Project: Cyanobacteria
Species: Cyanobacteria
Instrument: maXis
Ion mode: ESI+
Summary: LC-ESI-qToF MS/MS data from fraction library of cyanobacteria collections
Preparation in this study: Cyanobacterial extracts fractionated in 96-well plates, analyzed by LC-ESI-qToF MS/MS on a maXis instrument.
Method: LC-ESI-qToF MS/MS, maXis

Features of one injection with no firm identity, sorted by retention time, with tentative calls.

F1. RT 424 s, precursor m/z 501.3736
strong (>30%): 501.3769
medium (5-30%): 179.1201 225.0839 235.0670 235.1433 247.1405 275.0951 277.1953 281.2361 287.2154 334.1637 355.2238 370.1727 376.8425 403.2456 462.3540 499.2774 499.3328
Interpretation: Ion formula probably C26H54NaO7+. This ion alone may not settle the call.

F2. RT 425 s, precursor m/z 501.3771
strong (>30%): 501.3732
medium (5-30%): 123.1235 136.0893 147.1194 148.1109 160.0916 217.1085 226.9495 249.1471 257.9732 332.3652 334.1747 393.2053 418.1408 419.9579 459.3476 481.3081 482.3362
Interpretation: Ion formula probably C26H54NaO7+. This ion alone may not settle the call.

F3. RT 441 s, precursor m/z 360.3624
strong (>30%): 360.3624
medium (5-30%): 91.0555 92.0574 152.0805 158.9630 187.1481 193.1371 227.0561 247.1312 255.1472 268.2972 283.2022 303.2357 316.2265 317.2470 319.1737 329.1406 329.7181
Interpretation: Tentatively Cetalkonium, CCCCCCCCCCCCCCCC[N+](C)(C)Cc1ccccc1 or a related isomer (C25H46N, [M]+).

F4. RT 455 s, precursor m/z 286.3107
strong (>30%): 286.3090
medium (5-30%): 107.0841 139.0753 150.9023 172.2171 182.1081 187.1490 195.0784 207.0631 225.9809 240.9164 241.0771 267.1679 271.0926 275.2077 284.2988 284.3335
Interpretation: Ion formula probably C18H40NO+. A better scan would help confirm this.

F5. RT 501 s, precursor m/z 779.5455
strong (>30%): 233.1144 401.2675
medium (5-30%): 232.1455 234.1170 273.1480 383.2575 402.2715
weak (<5%): 195.1012 203.1076 209.1132 221.1196 274.1530 313.1750 [C18H26NaO3+] 403.2759
Interpretation: Ion formula probably C46H76NaO8+. Confidence 0.60.

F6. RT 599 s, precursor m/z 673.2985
strong (>30%): 673.3005 [C38H42N4NaO6+ precursor]
medium (5-30%): 102.0616 158.9610 226.9450 381.1294 406.3106 429.1992 467.6667 508.8528 537.2189 538.2324 557.4013 574.6799 575.2979 599.2173 [C35H32N2NaO6+] 613.2791 [C36H38N4NaO4+] 641.2799 [C37H38N4NaO5+] 671.4495
Interpretation: Ion C38H42N4NaO6+, likely [M+Na]+ of C38H42N4O6; structure open. A better scan would help confirm this. Confidence 0.80.

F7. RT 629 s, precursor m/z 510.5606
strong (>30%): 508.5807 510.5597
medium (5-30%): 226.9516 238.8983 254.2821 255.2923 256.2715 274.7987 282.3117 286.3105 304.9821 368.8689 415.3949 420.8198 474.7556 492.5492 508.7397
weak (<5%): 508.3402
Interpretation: Ion formula probably C34H72NO+. A better scan would help confirm this.

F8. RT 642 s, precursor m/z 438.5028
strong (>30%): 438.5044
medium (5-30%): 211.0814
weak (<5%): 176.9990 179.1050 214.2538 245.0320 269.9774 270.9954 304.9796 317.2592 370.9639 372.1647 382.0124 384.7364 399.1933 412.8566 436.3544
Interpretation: Ion formula probably C30H64N+. A better scan would help confirm this.

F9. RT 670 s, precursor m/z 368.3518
strong (>30%): 282.3152 [C19H40N+] 326.3407 [C21H44NO+] 368.3518 [C23H46NO2+ precursor]
medium (5-30%): 132.1024 [C6H14NO2+] 141.9039 142.1221 [C8H16NO+] 162.1991 172.0449 184.8879 230.9901 252.8798 253.8727 283.3167 291.1489 308.3311 [C21H42N+] 309.2338 327.3444 330.9992
Interpretation: Ion formula probably C23H46NO2+. Confidence 0.70.

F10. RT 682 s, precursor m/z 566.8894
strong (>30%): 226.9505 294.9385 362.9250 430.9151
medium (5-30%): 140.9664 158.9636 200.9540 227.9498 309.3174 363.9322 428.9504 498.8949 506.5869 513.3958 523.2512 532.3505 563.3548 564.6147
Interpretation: Reads as inorganic or metal-containing ion. Confidence 0.80.

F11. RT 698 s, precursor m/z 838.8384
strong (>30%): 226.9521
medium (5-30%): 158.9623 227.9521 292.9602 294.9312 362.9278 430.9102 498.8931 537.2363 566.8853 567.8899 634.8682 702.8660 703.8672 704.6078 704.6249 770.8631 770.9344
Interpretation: Likely salt cluster ion: C12H8O20F6Na11+. Confidence 0.77.

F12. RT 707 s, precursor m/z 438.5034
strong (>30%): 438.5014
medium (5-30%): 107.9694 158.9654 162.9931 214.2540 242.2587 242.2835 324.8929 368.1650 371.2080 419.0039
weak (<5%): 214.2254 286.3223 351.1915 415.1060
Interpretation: Ion formula probably C30H64N+.

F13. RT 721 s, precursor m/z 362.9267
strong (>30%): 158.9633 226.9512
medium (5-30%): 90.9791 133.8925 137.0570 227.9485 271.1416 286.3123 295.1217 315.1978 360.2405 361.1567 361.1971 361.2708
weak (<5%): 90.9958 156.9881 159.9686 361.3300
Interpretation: Reads as inorganic or metal-containing ion. Confidence 0.80.

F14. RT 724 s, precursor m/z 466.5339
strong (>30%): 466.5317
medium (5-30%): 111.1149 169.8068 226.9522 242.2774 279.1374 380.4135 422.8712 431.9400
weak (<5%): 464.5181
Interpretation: Ion formula probably C32H68N+. A better scan would help confirm this.

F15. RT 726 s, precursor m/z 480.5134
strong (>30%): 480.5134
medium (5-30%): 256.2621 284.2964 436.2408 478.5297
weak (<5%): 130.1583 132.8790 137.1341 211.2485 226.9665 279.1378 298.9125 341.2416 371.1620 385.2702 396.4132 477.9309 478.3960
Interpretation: Ion formula probably C32H66NO+.

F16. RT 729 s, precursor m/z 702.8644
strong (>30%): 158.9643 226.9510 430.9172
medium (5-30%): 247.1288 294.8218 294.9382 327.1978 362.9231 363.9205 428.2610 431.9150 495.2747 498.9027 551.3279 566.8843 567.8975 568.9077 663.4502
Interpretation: Likely salt cluster ion: C10H6O16F6Na9+. Confidence 0.91.

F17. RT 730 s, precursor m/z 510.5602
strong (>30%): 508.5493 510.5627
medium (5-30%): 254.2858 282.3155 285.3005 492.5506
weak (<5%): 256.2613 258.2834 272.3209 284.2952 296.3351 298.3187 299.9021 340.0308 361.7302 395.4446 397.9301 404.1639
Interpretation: Composition C34H72NO+; not identified further.

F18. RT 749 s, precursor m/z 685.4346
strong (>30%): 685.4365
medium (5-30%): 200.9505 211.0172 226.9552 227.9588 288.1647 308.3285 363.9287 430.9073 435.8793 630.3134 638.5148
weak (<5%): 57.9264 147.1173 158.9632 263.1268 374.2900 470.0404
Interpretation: Ion formula probably C42H63NaO4P+. This ion alone may not settle the call.
